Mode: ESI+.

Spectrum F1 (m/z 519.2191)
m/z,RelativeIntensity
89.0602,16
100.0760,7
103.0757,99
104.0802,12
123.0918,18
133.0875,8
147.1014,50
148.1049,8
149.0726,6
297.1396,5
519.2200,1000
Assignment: Likely formula C22H40O11 ([M+K]+, ion C22H40KO11+). This ion alone may not settle the call. RT 206 s.
Assigned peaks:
  519.2200 precursor
  149.0726 C8H14K+
  147.1014 C7H15O3+
  103.0757 C5H11O2+
  89.0602 C4H9O2+

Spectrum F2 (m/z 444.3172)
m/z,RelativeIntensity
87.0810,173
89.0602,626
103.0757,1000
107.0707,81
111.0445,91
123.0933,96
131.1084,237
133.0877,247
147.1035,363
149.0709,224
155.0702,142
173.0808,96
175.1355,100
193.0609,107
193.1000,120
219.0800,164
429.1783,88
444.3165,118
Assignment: Ion formula probably C20H46NO9+. RT 216 s.
Assigned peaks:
  444.3165 precursor
  193.1000 C15H13+
  173.0808 C8H13O4+
  147.1035 C7H15O3+
  131.1084 C7H15O2+
  111.0445 C6H7O2+
  107.0707 C4H11O3+
  103.0757 C5H11O2+
  89.0602 C4H9O2+
  87.0810 C5H11O+

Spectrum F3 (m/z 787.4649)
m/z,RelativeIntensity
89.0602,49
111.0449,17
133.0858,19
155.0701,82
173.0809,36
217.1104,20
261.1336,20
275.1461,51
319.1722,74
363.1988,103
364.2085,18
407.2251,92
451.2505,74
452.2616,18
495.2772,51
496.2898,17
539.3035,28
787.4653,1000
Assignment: By mass alone: 89.0602 C4H9O2+. Commonly read as 89.0602 (polyethylene glycol unit), though other structures fit. No formula scored well. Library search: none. RT 228 s.

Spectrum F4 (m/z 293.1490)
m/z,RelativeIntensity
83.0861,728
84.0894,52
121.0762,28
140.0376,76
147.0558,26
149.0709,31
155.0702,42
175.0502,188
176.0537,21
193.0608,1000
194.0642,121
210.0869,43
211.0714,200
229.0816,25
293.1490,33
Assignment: By mass alone: 83.0861 C6H11+. Tentative formulas, best first: C15H21N2O4+ (82% of fragment height). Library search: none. RT 252 s.

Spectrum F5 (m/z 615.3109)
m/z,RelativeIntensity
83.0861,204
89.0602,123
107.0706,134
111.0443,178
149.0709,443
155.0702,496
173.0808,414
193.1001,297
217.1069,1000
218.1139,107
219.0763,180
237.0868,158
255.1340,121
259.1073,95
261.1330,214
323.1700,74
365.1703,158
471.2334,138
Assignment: Ion formula probably C29H47N2O12+. RT 252 s.
Assigned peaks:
  365.1703 C18H25N2O6+
  323.1700 C14H27O8+
  261.1330 C12H21O6+
  259.1073 C14H15N2O3+
  255.1340 C12H19N2O4+
  237.0868 C11H13N2O4+
  219.0763 C11H11N2O3+
  217.1069 C10H17O5+
  193.1001 C15H13+
  173.0808 C8H13O4+
  149.0709 C8H9N2O+
  111.0443 C6H7O2+
  107.0706 C4H11O3+
  89.0602 C4H9O2+
  83.0861 C6H11+

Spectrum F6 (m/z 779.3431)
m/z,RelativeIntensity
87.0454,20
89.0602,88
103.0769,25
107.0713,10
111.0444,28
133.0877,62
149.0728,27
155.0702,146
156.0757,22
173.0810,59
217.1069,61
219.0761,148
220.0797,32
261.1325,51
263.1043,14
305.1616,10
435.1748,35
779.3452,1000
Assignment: By mass alone: 89.0602 C4H9O2+, 87.0454 C4H7O2+. Commonly read as 89.0602 (polyethylene glycol unit), though other structures fit. No formula scored well. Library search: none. RT 263 s.

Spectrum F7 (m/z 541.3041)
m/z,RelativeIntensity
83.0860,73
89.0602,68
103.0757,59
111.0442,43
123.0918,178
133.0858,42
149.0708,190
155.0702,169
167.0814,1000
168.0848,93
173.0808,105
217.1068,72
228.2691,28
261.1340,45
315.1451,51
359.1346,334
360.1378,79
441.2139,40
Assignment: By mass alone: 89.0602 C4H9O2+, 83.0860 C6H11+. No formula scored well. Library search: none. RT 281 s.

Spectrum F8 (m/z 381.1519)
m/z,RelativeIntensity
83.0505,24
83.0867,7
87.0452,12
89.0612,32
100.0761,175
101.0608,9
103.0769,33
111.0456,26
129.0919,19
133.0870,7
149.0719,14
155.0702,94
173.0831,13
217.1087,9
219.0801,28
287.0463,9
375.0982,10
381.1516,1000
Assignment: By mass alone: 89.0612 C4H9O2+, 87.0452 C4H7O2+. Commonly read as 89.0612 (polyethylene glycol unit), though other structures fit. No formula scored well. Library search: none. RT 291 s.

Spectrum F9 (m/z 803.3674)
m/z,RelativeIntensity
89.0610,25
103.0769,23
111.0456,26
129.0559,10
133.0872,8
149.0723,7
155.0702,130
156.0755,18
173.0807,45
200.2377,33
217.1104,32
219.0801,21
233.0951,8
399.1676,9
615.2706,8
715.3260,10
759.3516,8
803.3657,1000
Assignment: By mass alone: 89.0610 C4H9O2+. Commonly read as 89.0610 (polyethylene glycol unit), though other structures fit. No formula scored well. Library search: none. RT 311 s.

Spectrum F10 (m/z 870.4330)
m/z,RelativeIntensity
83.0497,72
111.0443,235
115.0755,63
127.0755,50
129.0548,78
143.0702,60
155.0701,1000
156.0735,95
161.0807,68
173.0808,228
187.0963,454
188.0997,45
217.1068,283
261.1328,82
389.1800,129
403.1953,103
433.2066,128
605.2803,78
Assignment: Likely formula C39H64O20 ([M+NH4]+, ion C39H68NO20+). RT 315 s.
Structure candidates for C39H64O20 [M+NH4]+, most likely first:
  COC(=O)CCCCC(=O)OCCOCCOC(=O)CCCCC(=O)OCCOCCOC(=O)CCCCC(=O)OCCOCCOC(=O)CCCCC(=O)OCCO (in silico), p=0.13
  not listed, p=0.87
Assigned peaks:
  605.2803 C28H45O14+
  261.1328 C12H21O6+
  217.1068 C10H17O5+
  187.0963 C9H15O4+
  173.0808 C8H13O4+
  161.0807 C7H13O4+
  143.0702 C7H11O3+
  129.0548 C6H9O3+
  127.0755 C7H11O2+
  115.0755 C6H11O2+
  111.0443 C6H7O2+
  83.0497 C5H7O+

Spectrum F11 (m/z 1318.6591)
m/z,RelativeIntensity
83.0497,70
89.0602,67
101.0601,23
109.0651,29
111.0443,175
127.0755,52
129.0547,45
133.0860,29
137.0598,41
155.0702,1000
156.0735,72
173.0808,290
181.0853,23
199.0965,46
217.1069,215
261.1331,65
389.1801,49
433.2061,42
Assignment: Ion formula probably C60H104NO30+. This ion alone may not settle the call. RT 353 s.
Assigned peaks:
  261.1331 C12H21O6+
  217.1069 C10H17O5+
  199.0965 C10H15O4+
  173.0808 C8H13O4+
  137.0598 C8H9O2+
  129.0547 C6H9O3+
  127.0755 C7H11O2+
  111.0443 C6H7O2+
  89.0602 C4H9O2+
  83.0497 C5H7O+

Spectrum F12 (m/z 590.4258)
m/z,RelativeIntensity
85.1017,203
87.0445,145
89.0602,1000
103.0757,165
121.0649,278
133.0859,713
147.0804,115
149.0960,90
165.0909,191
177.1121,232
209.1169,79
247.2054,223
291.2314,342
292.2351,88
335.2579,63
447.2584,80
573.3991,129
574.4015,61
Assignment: Tentatively CCCCCCCCCc1ccc(OCCOCCOCCOCCOCCOCCOCCOCCO)cc1 or a related isomer (C31H56O9, [M+NH4]+). RT 407 s.
Structure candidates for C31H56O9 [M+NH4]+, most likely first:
  CCCCCCCCCc1ccc(OCCOCCOCCOCCOCCOCCOCCOCCO)cc1, p=0.30
  CCCCCCC(C)(C)c1ccc(OCCOCCOCCOCCOCCOCCOCCOCCO)cc1, p=0.20
  not listed, p=0.50
Assigned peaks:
  573.3991 C31H57O9+ loss of NH3
  447.2584 C22H39O9+
  291.2314 C19H31O2+
  247.2054 C17H27O+
  209.1169 C12H17O3+
  165.0909 C10H13O2+
  149.0960 C10H13O+
  147.0804 C10H11O+
  121.0649 C8H9O+
  103.0757 C5H11O2+
  87.0445 C4H7O2+
  85.1017 C6H13+

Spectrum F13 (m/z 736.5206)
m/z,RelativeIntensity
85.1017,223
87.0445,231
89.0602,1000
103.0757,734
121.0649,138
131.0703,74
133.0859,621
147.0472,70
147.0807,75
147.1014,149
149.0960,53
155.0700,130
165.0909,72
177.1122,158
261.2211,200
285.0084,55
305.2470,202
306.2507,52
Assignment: Likely formula C38H70O12 ([M+NH4]+, ion C38H74NO12+). RT 416 s.
Structure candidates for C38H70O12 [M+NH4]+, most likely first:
  CCCCCCCCCCc1ccc(OCCOCCOCCOCCOCCOCCOCCOCCOCCOCCOCCO)cc1 (in silico), p=0.09
  CCCCCCCCCc1ccc(OCCOCCOCCOCCOCCOCCOCCOCCOCCOCCOCCOC)cc1, p=0.04
  not listed, p=0.87
Assigned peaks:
  305.2470 C20H33O2+
  285.0084 C7H9O12+
  261.2211 C18H29O+
  177.1122 C8H17O4+
  165.0909 C10H13O2+
  149.0960 C10H13O+
  147.1014 C7H15O3+
  147.0807 C10H11O+
  131.0703 C6H11O3+
  121.0649 C8H9O+
  103.0757 C5H11O2+
  89.0602 C4H9O2+
  87.0445 C4H7O2+
  85.1017 C6H13+

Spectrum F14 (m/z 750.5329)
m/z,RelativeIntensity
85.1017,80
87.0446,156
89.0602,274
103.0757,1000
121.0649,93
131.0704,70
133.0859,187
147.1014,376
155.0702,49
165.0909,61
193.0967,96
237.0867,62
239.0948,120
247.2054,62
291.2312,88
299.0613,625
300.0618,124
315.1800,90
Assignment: By mass alone: 89.0602 C4H9O2+, 87.0446 C4H7O2+, 85.1017 C6H13+. Commonly read as 89.0602 (polyethylene glycol unit), though other structures fit. No formula scored well. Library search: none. RT 462 s.

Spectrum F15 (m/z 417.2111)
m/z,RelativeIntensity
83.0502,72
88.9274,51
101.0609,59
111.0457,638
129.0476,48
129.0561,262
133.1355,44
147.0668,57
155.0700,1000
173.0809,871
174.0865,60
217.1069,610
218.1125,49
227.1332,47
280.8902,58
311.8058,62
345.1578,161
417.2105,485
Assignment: Likely formula C20H32O9 ([M+H]+, ion C20H33O9+). RT 658 s.
Structure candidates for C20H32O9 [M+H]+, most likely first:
  O=C1CCCCC(=O)OCCOCCOC(=O)CCCCC(=O)OCCCCO1 (in silico), p=0.12
  CC1CCOC(=O)CCCCC(=O)OCCOCCOC(=O)CCCCC(=O)O1 (in silico), p=0.03
  not listed, p=0.85
Assigned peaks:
  417.2105 precursor
  345.1578 C16H25O8+ loss of C4H8O
  217.1069 C10H17O5+
  173.0809 C8H13O4+
  147.0668 C6H11O4+
  129.0561 C6H9O3+
  111.0457 C6H7O2+
  101.0609 C5H9O2+
  83.0502 C5H7O+

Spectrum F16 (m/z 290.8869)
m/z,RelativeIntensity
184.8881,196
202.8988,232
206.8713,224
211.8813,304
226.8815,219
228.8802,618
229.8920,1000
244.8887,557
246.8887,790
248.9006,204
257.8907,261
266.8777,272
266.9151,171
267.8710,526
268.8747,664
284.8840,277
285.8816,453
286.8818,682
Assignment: Reads as inorganic or metal-containing ion. RT 663 s.

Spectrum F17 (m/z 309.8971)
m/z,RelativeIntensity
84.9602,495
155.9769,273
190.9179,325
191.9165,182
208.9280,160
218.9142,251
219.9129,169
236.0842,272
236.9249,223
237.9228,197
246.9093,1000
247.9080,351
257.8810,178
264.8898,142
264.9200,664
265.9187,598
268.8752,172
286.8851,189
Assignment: Reads as inorganic or metal-containing ion. RT 664 s.

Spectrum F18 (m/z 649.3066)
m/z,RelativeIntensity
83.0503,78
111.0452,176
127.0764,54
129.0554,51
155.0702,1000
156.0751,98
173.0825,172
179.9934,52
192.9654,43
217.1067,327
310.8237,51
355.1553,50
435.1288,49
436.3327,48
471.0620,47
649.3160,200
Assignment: Ion formula probably C30H49O15+. RT 688 s.
Structure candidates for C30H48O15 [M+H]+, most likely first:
  O=C1CCCCC(=O)OCCOCCOC(=O)CCCCC(=O)OCCOCCOC(=O)CCCCC(=O)OCCOCCO1 (in silico), p=0.22
  not listed, p=0.78
Assigned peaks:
  649.3160 precursor
  355.1553 C21H23O5+
  217.1067 C10H17O5+
  173.0825 C8H13O4+
  129.0554 C6H9O3+
  127.0764 C7H11O2+
  111.0452 C6H7O2+
  83.0503 C5H7O+

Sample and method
Sample origin: Homo sapiens
Mass spectrometer: Q Exactive
Study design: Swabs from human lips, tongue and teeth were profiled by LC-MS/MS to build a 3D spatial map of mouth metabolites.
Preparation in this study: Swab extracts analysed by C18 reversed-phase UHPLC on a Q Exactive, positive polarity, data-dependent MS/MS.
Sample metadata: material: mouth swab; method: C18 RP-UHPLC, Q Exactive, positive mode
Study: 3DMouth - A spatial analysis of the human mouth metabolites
